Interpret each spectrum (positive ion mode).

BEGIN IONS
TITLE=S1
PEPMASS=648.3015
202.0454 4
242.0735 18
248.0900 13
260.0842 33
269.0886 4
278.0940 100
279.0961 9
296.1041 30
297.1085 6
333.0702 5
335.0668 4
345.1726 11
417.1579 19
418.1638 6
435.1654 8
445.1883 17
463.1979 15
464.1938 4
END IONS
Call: Tentative formulas, best first: C33H46NO12+, score 0.18. RT = 3.8 min

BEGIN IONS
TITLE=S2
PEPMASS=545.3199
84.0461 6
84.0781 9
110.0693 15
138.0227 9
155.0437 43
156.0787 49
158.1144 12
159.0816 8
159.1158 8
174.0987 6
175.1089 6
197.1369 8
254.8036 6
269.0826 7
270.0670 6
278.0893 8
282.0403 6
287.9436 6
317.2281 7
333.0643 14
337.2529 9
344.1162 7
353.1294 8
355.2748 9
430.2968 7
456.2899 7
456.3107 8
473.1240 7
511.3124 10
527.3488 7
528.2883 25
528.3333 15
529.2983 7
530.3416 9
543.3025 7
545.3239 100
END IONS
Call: Ion C28H46N2NaO7+, likely [M+Na]+ of C28H46N2O7; structure open. This scan alone may not settle the call. Estimated probability 0.92. RT = 3.8 min.
Assigned peaks: 545.3239 = C28H46N2NaO7+ (precursor); 344.1162 = C16H19NNaO6+; 175.1089 = C7H15N2O3+; 159.0816 = C11H11O+; 156.0787 = C9H11NNa+; 155.0437 = C4H8N2NaO3+; 84.0461 = C4H6NO+

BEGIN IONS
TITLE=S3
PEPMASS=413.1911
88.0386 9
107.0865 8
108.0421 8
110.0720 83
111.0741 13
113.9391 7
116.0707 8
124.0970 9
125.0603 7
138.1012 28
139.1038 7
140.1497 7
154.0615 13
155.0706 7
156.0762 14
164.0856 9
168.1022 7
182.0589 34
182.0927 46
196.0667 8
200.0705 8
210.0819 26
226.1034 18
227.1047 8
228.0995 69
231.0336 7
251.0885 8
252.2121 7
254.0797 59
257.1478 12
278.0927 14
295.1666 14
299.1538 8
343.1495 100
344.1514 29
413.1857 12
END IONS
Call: Low-mass fragments fit 116.0707 C5H10NO2+, 107.0865 C8H11+, 88.0386 C3H6NO2+. RT = 3.8 min

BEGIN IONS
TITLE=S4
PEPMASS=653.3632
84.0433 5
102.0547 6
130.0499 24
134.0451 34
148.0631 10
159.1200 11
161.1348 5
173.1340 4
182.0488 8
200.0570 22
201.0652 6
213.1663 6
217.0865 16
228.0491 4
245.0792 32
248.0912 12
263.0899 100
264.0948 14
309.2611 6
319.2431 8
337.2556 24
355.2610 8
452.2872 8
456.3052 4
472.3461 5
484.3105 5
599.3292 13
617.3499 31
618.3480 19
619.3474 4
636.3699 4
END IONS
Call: Mass differences fit 2 H2O to 617.3499. Low-mass fragments fit 102.0547 C4H8NO2+. RT = 3.8 min

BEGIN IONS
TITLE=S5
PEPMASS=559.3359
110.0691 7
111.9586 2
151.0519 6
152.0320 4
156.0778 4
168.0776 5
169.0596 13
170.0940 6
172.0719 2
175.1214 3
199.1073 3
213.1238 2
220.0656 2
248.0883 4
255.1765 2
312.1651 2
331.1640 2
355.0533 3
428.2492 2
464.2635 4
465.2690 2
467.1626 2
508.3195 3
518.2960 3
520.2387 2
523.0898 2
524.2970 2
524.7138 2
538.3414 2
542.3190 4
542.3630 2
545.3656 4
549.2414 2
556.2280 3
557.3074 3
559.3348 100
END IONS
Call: Ion formula probably C29H48N2NaO7+. This scan alone may not settle the call. Estimated probability 0.84. RT = 3.8 min.
Assigned peaks: 559.3348 = C29H48N2NaO7+ (precursor); 331.1640 = C16H24N2NaO4+; 255.1765 = C18H23O+; 175.1214 = C9H16N2Na+; 170.0940 = C10H13NNa+; 169.0596 = C5H10N2NaO3+; 152.0320 = C5H7NNaO3+

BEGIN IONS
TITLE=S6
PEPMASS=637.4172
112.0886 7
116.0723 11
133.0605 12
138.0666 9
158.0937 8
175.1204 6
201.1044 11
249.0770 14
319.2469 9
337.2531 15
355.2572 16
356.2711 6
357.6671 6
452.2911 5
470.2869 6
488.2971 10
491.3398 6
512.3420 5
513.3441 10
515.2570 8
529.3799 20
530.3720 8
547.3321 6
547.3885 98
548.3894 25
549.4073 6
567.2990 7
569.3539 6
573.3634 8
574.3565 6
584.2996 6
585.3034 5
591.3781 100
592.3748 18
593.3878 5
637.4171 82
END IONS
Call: Mass differences fit C2H6O to 591.3781. Low-mass fragments fit 116.0723 C5H10NO2+. RT = 3.9 min

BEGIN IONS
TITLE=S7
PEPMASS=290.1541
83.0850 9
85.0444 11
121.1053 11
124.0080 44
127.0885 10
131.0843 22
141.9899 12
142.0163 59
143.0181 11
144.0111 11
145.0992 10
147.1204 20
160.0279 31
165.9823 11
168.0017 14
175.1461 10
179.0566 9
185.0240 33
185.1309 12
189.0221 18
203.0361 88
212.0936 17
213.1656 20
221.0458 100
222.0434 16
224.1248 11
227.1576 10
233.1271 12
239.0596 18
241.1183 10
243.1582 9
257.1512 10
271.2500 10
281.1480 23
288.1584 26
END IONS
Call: Low-mass fragments fit 127.0885 C6H11N2O+, 83.0850 C6H11+. RT = 3.9 min

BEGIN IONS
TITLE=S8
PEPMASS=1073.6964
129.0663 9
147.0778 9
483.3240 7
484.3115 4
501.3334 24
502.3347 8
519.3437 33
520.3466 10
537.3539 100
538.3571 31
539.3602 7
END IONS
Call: Ion formula C58H97N4O14+; adduct and structure open. Much of the strong signal is not assigned to this ion. RT = 3.9 min

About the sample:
Mass spectrometer: maXis
Study design: Synthetic mixtures of conjugated bile acids were made by coupling bile acids with amino acids and analysed by LC-MS/MS to build reference spectra. These standards support reverse metabolomics searches of public data. There are no biological groups to compare.
Run type: standard
Method: maXis Q-ToF LC-MS/MS
Material: synthetic conjugated bile acid mixture (bile acids CA, CDCA, DCA, HDCA, UDCA, muricholic acids with amino acids)
Title: Synthetic Conjugated Bile Acid Mixtures qtof
Accession: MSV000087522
